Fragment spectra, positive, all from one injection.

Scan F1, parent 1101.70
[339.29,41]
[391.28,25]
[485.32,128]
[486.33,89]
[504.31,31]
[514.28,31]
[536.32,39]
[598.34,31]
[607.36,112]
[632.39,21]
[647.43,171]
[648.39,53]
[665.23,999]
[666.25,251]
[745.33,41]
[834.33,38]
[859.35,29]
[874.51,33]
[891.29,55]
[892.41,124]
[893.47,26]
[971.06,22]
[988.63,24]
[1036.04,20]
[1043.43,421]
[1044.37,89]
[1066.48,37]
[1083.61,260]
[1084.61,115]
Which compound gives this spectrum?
Tentatively Aureobasidin A, CCC(C)C1NC(=O)C2CCCN2C(=O)C(Cc2ccccc2)N(C)C(=O)C(Cc2ccccc2)NC(=O)C(C(C)C)N(C)C(=O)C(C(C)CC)OC(=O)C(C(C)(C)O)N(C)C(=O)C(CC(C)C)NC(=O)C(C(C)C)N(C)C1=O or a related isomer (C60H92N8O11, [M+H]+). A better scan would help confirm this. tR 1624 s. Energy setting: 35.
Candidates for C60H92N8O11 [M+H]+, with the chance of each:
- 52% Aureobasidin A, CCC(C)C1NC(=O)C2CCCN2C(=O)C(Cc2ccccc2)N(C)C(=O)C(Cc2ccccc2)NC(=O)C(C(C)C)N(C)C(=O)C(C(C)CC)OC(=O)C(C(C)(C)O)N(C)C(=O)C(CC(C)C)NC(=O)C(C(C)C)N(C)C1=O
- 48% other

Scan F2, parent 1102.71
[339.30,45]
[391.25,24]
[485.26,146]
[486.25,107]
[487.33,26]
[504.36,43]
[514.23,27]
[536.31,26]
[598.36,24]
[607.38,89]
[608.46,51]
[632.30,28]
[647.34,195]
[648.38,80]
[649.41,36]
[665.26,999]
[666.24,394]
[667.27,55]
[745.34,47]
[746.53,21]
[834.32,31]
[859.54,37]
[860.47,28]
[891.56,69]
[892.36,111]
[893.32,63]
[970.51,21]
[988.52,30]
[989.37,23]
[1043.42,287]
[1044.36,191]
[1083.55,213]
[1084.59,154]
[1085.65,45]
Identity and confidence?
Tentatively Aureobasidin A, CCC(C)C1NC(=O)C2CCCN2C(=O)C(Cc2ccccc2)N(C)C(=O)C(Cc2ccccc2)NC(=O)C(C(C)C)N(C)C(=O)C(C(C)CC)OC(=O)C(C(C)(C)O)N(C)C(=O)C(CC(C)C)NC(=O)C(C(C)C)N(C)C1=O or a related isomer (C60H92N8O11, [M+H]+). The selected precursor is its M+1 isotope peak. tR 1623 s. Energy setting: 35.

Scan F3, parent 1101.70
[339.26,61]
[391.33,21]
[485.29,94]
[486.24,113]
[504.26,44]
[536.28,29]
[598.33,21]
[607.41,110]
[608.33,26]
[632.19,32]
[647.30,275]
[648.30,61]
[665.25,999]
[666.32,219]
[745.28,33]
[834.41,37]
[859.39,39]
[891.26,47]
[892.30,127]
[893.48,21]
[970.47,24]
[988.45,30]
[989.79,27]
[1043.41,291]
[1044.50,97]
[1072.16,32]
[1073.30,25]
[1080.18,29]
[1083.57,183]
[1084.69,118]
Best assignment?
Tentatively Aureobasidin A, CCC(C)C1NC(=O)C2CCCN2C(=O)C(Cc2ccccc2)N(C)C(=O)C(Cc2ccccc2)NC(=O)C(C(C)C)N(C)C(=O)C(C(C)CC)OC(=O)C(C(C)(C)O)N(C)C(=O)C(CC(C)C)NC(=O)C(C(C)C)N(C)C1=O or a related isomer (C60H92N8O11, [M+H]+). A better scan would help confirm this. tR 1617 s. Energy setting: 35.
Candidates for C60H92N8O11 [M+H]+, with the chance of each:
- 52% Aureobasidin A, CCC(C)C1NC(=O)C2CCCN2C(=O)C(Cc2ccccc2)N(C)C(=O)C(Cc2ccccc2)NC(=O)C(C(C)C)N(C)C(=O)C(C(C)CC)OC(=O)C(C(C)(C)O)N(C)C(=O)C(CC(C)C)NC(=O)C(C(C)C)N(C)C1=O
- 48% other

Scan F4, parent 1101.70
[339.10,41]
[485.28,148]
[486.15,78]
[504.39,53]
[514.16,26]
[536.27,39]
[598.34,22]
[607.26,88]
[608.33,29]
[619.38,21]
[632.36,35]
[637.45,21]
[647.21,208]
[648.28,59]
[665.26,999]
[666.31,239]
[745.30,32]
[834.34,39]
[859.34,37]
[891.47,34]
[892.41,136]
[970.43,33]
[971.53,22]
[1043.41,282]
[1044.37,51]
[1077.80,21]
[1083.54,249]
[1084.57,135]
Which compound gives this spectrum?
Tentatively Aureobasidin A, CCC(C)C1NC(=O)C2CCCN2C(=O)C(Cc2ccccc2)N(C)C(=O)C(Cc2ccccc2)NC(=O)C(C(C)C)N(C)C(=O)C(C(C)CC)OC(=O)C(C(C)(C)O)N(C)C(=O)C(CC(C)C)NC(=O)C(C(C)C)N(C)C1=O or a related isomer (C60H92N8O11, [M+H]+). A better scan would help confirm this. tR 1614 s. Energy setting: 35.
Candidates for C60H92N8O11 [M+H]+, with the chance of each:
- 52% Aureobasidin A, CCC(C)C1NC(=O)C2CCCN2C(=O)C(Cc2ccccc2)N(C)C(=O)C(Cc2ccccc2)NC(=O)C(C(C)C)N(C)C(=O)C(C(C)CC)OC(=O)C(C(C)(C)O)N(C)C(=O)C(CC(C)C)NC(=O)C(C(C)C)N(C)C1=O
- 48% other

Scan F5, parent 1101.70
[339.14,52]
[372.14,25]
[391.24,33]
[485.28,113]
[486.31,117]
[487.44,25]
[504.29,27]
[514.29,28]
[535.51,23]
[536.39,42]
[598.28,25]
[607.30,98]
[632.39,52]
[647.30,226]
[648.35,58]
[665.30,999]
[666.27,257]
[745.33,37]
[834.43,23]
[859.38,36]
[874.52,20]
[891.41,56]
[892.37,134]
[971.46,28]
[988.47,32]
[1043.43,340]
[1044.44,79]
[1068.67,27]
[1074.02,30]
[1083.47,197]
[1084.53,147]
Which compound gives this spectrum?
Tentatively Aureobasidin A, CCC(C)C1NC(=O)C2CCCN2C(=O)C(Cc2ccccc2)N(C)C(=O)C(Cc2ccccc2)NC(=O)C(C(C)C)N(C)C(=O)C(C(C)CC)OC(=O)C(C(C)(C)O)N(C)C(=O)C(CC(C)C)NC(=O)C(C(C)C)N(C)C1=O or a related isomer (C60H92N8O11, [M+H]+). A better scan would help confirm this. tR 1612 s. Energy setting: 35.
Candidates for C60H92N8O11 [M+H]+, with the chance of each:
- 52% Aureobasidin A, CCC(C)C1NC(=O)C2CCCN2C(=O)C(Cc2ccccc2)N(C)C(=O)C(Cc2ccccc2)NC(=O)C(C(C)C)N(C)C(=O)C(C(C)CC)OC(=O)C(C(C)(C)O)N(C)C(=O)C(CC(C)C)NC(=O)C(C(C)C)N(C)C1=O
- 4% CCC(C)C1OC(=O)C(C(C)(C)O)N(C)C(=O)C(CC(C)C)NC(=O)C(C(C)C)N(C)C(=O)C(CC(C)C)NC(=O)C2CCCN2C(=O)C(Cc2ccccc2)N(C)C(=O)C(Cc2ccccc2)NC(=O)C(C(C)C)N(C)C1=O
- 44% other

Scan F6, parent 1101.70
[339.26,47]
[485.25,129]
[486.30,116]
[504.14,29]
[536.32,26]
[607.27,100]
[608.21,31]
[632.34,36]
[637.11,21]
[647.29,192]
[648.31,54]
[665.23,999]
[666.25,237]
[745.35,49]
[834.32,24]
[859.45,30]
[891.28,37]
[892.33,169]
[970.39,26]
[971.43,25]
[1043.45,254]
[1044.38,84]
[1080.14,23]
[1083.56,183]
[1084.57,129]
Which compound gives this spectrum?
Tentatively Aureobasidin A, CCC(C)C1NC(=O)C2CCCN2C(=O)C(Cc2ccccc2)N(C)C(=O)C(Cc2ccccc2)NC(=O)C(C(C)C)N(C)C(=O)C(C(C)CC)OC(=O)C(C(C)(C)O)N(C)C(=O)C(CC(C)C)NC(=O)C(C(C)C)N(C)C1=O or a related isomer (C60H92N8O11, [M+H]+). tR 1619 s. Energy setting: 35.
Candidates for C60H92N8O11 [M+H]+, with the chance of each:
- 56% Aureobasidin A, CCC(C)C1NC(=O)C2CCCN2C(=O)C(Cc2ccccc2)N(C)C(=O)C(Cc2ccccc2)NC(=O)C(C(C)C)N(C)C(=O)C(C(C)CC)OC(=O)C(C(C)(C)O)N(C)C(=O)C(CC(C)C)NC(=O)C(C(C)C)N(C)C1=O
- 44% other

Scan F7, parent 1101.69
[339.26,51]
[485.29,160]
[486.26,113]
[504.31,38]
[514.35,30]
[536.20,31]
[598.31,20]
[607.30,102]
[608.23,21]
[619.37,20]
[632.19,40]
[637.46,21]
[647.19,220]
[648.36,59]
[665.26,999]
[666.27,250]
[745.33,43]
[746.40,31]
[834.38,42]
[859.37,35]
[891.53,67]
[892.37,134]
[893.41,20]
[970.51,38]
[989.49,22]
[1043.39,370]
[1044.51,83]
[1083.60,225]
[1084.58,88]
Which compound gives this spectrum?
Tentatively Aureobasidin A, CCC(C)C1NC(=O)C2CCCN2C(=O)C(Cc2ccccc2)N(C)C(=O)C(Cc2ccccc2)NC(=O)C(C(C)C)N(C)C(=O)C(C(C)CC)OC(=O)C(C(C)(C)O)N(C)C(=O)C(CC(C)C)NC(=O)C(C(C)C)N(C)C1=O or a related isomer (C60H92N8O11, [M+H]+). A better scan would help confirm this. tR 1613 s. Energy setting: 35.
Candidates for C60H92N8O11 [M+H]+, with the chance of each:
- 52% Aureobasidin A, CCC(C)C1NC(=O)C2CCCN2C(=O)C(Cc2ccccc2)N(C)C(=O)C(Cc2ccccc2)NC(=O)C(C(C)C)N(C)C(=O)C(C(C)CC)OC(=O)C(C(C)(C)O)N(C)C(=O)C(CC(C)C)NC(=O)C(C(C)C)N(C)C1=O
- 48% other

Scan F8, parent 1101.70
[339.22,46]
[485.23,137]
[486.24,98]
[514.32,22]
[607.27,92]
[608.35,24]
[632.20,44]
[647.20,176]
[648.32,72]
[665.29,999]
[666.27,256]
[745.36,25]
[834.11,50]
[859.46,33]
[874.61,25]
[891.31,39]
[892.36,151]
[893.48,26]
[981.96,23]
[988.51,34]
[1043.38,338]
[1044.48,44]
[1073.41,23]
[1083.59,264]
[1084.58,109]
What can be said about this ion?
Tentatively Aureobasidin A, CCC(C)C1NC(=O)C2CCCN2C(=O)C(Cc2ccccc2)N(C)C(=O)C(Cc2ccccc2)NC(=O)C(C(C)C)N(C)C(=O)C(C(C)CC)OC(=O)C(C(C)(C)O)N(C)C(=O)C(CC(C)C)NC(=O)C(C(C)C)N(C)C1=O or a related isomer (C60H92N8O11, [M+H]+). tR 1625 s. Energy setting: 35.
Candidates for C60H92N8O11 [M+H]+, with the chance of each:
- 56% Aureobasidin A, CCC(C)C1NC(=O)C2CCCN2C(=O)C(Cc2ccccc2)N(C)C(=O)C(Cc2ccccc2)NC(=O)C(C(C)C)N(C)C(=O)C(C(C)CC)OC(=O)C(C(C)(C)O)N(C)C(=O)C(CC(C)C)NC(=O)C(C(C)C)N(C)C1=O
- 44% other

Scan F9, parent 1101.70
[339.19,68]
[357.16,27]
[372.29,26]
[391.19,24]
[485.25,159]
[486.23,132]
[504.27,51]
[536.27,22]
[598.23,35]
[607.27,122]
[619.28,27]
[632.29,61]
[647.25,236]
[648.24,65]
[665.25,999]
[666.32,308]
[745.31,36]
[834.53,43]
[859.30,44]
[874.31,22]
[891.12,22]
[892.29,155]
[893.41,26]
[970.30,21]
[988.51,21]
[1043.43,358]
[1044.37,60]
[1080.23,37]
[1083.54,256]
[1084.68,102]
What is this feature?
Tentatively Aureobasidin A, CCC(C)C1NC(=O)C2CCCN2C(=O)C(Cc2ccccc2)N(C)C(=O)C(Cc2ccccc2)NC(=O)C(C(C)C)N(C)C(=O)C(C(C)CC)OC(=O)C(C(C)(C)O)N(C)C(=O)C(CC(C)C)NC(=O)C(C(C)C)N(C)C1=O or a related isomer (C60H92N8O11, [M+H]+). A better scan would help confirm this. tR 1611 s. Energy setting: 35.
Candidates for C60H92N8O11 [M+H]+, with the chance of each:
- 52% Aureobasidin A, CCC(C)C1NC(=O)C2CCCN2C(=O)C(Cc2ccccc2)N(C)C(=O)C(Cc2ccccc2)NC(=O)C(C(C)C)N(C)C(=O)C(C(C)CC)OC(=O)C(C(C)(C)O)N(C)C(=O)C(CC(C)C)NC(=O)C(C(C)C)N(C)C1=O
- 6% CCC(C)C1OC(=O)C(C(C)(C)O)N(C)C(=O)C(CC(C)C)NC(=O)C(C(C)C)N(C)C(=O)C(CC(C)C)NC(=O)C2CCCN2C(=O)C(Cc2ccccc2)N(C)C(=O)C(Cc2ccccc2)NC(=O)C(C(C)C)N(C)C1=O
- 4% CCC(C)C1NC(=O)C2CCCN2C(=O)C(Cc2ccccc2)N(C)C(=O)C(Cc2ccccc2)NC(=O)C(C(C)C)N(C)C(=O)C(C(C)CC)OC(=O)C(C(O)CC)N(C)C(=O)C(CC(C)C)NC(=O)C(C(C)C)N(C)C1=O
- 3% CCC(C)C1N=C(O)C2CCCN2C(=O)C(C(O)c2ccccc2)N(C)C(=O)C(Cc2ccccc2)N=C(O)C(C(C)C)N(C)C(=O)C(C(C)CC)OC(=O)C(C(C)C)N(C)C(=O)C(CC(C)C)N=C(O)C(C(C)C)N(C)C1=O
- 3% CCC(C)C1NC(=O)C2CCCN2C(=O)C(Cc2ccccc2)N(C)C(=O)C(Cc2ccccc2)NC(=O)C(C(C)C)N(C)C(=O)C(C(C)CC)OC(=O)C(C(C)CO)N(C)C(=O)C(CC(C)C)NC(=O)C(C(C)C)N(C)C1=O
- 32% other

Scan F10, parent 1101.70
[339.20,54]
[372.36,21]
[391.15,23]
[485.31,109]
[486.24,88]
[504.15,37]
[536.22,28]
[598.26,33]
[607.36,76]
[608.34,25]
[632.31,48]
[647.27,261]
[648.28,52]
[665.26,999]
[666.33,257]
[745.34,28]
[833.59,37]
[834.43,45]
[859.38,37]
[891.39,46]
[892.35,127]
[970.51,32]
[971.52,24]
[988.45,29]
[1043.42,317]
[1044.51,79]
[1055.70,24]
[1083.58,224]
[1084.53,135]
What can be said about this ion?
Tentatively Aureobasidin A, CCC(C)C1NC(=O)C2CCCN2C(=O)C(Cc2ccccc2)N(C)C(=O)C(Cc2ccccc2)NC(=O)C(C(C)C)N(C)C(=O)C(C(C)CC)OC(=O)C(C(C)(C)O)N(C)C(=O)C(CC(C)C)NC(=O)C(C(C)C)N(C)C1=O or a related isomer (C60H92N8O11, [M+H]+). tR 1621 s. Energy setting: 35.
Candidates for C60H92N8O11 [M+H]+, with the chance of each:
- 56% Aureobasidin A, CCC(C)C1NC(=O)C2CCCN2C(=O)C(Cc2ccccc2)N(C)C(=O)C(Cc2ccccc2)NC(=O)C(C(C)C)N(C)C(=O)C(C(C)CC)OC(=O)C(C(C)(C)O)N(C)C(=O)C(CC(C)C)NC(=O)C(C(C)C)N(C)C1=O
- 44% other

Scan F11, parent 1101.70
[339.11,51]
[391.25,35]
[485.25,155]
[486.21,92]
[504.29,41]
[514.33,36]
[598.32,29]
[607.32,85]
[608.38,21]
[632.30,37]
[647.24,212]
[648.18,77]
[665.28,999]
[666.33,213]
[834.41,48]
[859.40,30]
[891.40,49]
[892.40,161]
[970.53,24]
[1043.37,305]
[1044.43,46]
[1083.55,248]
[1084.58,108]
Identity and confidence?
Tentatively Aureobasidin A, CCC(C)C1NC(=O)C2CCCN2C(=O)C(Cc2ccccc2)N(C)C(=O)C(Cc2ccccc2)NC(=O)C(C(C)C)N(C)C(=O)C(C(C)CC)OC(=O)C(C(C)(C)O)N(C)C(=O)C(CC(C)C)NC(=O)C(C(C)C)N(C)C1=O or a related isomer (C60H92N8O11, [M+H]+). A better scan would help confirm this. tR 1620 s. Energy setting: 35.
Candidates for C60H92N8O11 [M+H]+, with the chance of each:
- 52% Aureobasidin A, CCC(C)C1NC(=O)C2CCCN2C(=O)C(Cc2ccccc2)N(C)C(=O)C(Cc2ccccc2)NC(=O)C(C(C)C)N(C)C(=O)C(C(C)CC)OC(=O)C(C(C)(C)O)N(C)C(=O)C(CC(C)C)NC(=O)C(C(C)C)N(C)C1=O
- 48% other

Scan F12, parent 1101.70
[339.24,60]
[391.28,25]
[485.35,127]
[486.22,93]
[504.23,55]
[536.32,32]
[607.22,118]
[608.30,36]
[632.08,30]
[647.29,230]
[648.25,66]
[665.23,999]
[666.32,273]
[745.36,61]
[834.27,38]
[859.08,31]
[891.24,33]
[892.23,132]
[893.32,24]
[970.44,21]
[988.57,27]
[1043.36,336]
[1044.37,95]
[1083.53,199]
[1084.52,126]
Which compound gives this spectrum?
Best ion formula, uncertain: C60H93N8O11+. tR 1636 s. Energy setting: 35.
Candidates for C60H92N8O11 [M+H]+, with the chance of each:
- 30% Aureobasidin A, CCC(C)C1NC(=O)C2CCCN2C(=O)C(Cc2ccccc2)N(C)C(=O)C(Cc2ccccc2)NC(=O)C(C(C)C)N(C)C(=O)C(C(C)CC)OC(=O)C(C(C)(C)O)N(C)C(=O)C(CC(C)C)NC(=O)C(C(C)C)N(C)C1=O
- 70% other

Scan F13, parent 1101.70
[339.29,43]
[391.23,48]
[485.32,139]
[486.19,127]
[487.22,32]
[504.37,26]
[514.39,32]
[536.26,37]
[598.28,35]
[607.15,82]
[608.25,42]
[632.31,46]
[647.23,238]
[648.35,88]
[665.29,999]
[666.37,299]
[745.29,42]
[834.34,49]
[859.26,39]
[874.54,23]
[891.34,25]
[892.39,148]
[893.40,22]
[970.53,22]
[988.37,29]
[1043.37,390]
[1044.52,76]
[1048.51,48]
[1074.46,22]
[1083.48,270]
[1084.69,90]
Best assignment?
Tentatively Aureobasidin A, CCC(C)C1NC(=O)C2CCCN2C(=O)C(Cc2ccccc2)N(C)C(=O)C(Cc2ccccc2)NC(=O)C(C(C)C)N(C)C(=O)C(C(C)CC)OC(=O)C(C(C)(C)O)N(C)C(=O)C(CC(C)C)NC(=O)C(C(C)C)N(C)C1=O or a related isomer (C60H92N8O11, [M+H]+). A better scan would help confirm this. tR 1622 s. Energy setting: 35.
Candidates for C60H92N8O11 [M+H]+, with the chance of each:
- 52% Aureobasidin A, CCC(C)C1NC(=O)C2CCCN2C(=O)C(Cc2ccccc2)N(C)C(=O)C(Cc2ccccc2)NC(=O)C(C(C)C)N(C)C(=O)C(C(C)CC)OC(=O)C(C(C)(C)O)N(C)C(=O)C(CC(C)C)NC(=O)C(C(C)C)N(C)C1=O
- 48% other

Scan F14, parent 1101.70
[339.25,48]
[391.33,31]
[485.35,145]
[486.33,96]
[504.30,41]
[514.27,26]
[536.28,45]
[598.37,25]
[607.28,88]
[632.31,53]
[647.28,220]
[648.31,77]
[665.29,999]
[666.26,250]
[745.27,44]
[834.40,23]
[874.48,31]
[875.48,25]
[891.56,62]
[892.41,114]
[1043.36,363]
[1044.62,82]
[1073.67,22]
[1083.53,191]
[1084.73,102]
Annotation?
Tentatively Aureobasidin A, CCC(C)C1NC(=O)C2CCCN2C(=O)C(Cc2ccccc2)N(C)C(=O)C(Cc2ccccc2)NC(=O)C(C(C)C)N(C)C(=O)C(C(C)CC)OC(=O)C(C(C)(C)O)N(C)C(=O)C(CC(C)C)NC(=O)C(C(C)C)N(C)C1=O or a related isomer (C60H92N8O11, [M+H]+). tR 1616 s. Energy setting: 35.
Candidates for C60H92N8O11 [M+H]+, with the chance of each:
- 56% Aureobasidin A, CCC(C)C1NC(=O)C2CCCN2C(=O)C(Cc2ccccc2)N(C)C(=O)C(Cc2ccccc2)NC(=O)C(C(C)C)N(C)C(=O)C(C(C)CC)OC(=O)C(C(C)(C)O)N(C)C(=O)C(CC(C)C)NC(=O)C(C(C)C)N(C)C1=O
- 44% other

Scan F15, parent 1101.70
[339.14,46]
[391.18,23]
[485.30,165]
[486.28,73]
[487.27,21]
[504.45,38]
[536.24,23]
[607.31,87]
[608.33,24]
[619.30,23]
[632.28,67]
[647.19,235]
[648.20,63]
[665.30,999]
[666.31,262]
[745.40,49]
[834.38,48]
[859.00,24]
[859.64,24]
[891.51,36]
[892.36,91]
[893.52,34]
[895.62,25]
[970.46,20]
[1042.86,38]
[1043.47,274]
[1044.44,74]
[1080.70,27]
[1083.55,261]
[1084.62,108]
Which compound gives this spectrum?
Tentatively Aureobasidin A, CCC(C)C1NC(=O)C2CCCN2C(=O)C(Cc2ccccc2)N(C)C(=O)C(Cc2ccccc2)NC(=O)C(C(C)C)N(C)C(=O)C(C(C)CC)OC(=O)C(C(C)(C)O)N(C)C(=O)C(CC(C)C)NC(=O)C(C(C)C)N(C)C1=O or a related isomer (C60H92N8O11, [M+H]+). A better scan would help confirm this. tR 1615 s. Energy setting: 35.
Candidates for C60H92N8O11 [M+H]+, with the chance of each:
- 52% Aureobasidin A, CCC(C)C1NC(=O)C2CCCN2C(=O)C(Cc2ccccc2)N(C)C(=O)C(Cc2ccccc2)NC(=O)C(C(C)C)N(C)C(=O)C(C(C)CC)OC(=O)C(C(C)(C)O)N(C)C(=O)C(CC(C)C)NC(=O)C(C(C)C)N(C)C1=O
- 4% CCC(C)C1OC(=O)C(C(C)(C)O)N(C)C(=O)C(CC(C)C)NC(=O)C(C(C)C)N(C)C(=O)C(CC(C)C)NC(=O)C2CCCN2C(=O)C(Cc2ccccc2)N(C)C(=O)C(Cc2ccccc2)NC(=O)C(C(C)C)N(C)C1=O
- 44% other

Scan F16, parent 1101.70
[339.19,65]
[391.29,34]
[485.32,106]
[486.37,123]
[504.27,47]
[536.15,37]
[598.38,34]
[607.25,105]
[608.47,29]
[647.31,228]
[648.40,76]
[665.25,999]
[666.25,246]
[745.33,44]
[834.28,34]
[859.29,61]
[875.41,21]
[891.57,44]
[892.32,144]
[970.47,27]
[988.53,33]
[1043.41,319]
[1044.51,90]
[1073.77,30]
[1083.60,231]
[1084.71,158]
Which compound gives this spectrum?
Tentatively Aureobasidin A, CCC(C)C1NC(=O)C2CCCN2C(=O)C(Cc2ccccc2)N(C)C(=O)C(Cc2ccccc2)NC(=O)C(C(C)C)N(C)C(=O)C(C(C)CC)OC(=O)C(C(C)(C)O)N(C)C(=O)C(CC(C)C)NC(=O)C(C(C)C)N(C)C1=O or a related isomer (C60H92N8O11, [M+H]+). tR 1618 s. Energy setting: 35.
Candidates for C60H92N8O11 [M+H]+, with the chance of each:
- 56% Aureobasidin A, CCC(C)C1NC(=O)C2CCCN2C(=O)C(Cc2ccccc2)N(C)C(=O)C(Cc2ccccc2)NC(=O)C(C(C)C)N(C)C(=O)C(C(C)CC)OC(=O)C(C(C)(C)O)N(C)C(=O)C(CC(C)C)NC(=O)C(C(C)C)N(C)C1=O
- 44% other

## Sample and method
Listed for the study as a whole: Arabidopsis thaliana, blank sample
MS platform: LTQ-FT (Thermo Fisher Scientific)
Run details: genotype: wild-type; organism: Arabidopsis thaliana; tissue: leaf; ecotype: Col-0
Data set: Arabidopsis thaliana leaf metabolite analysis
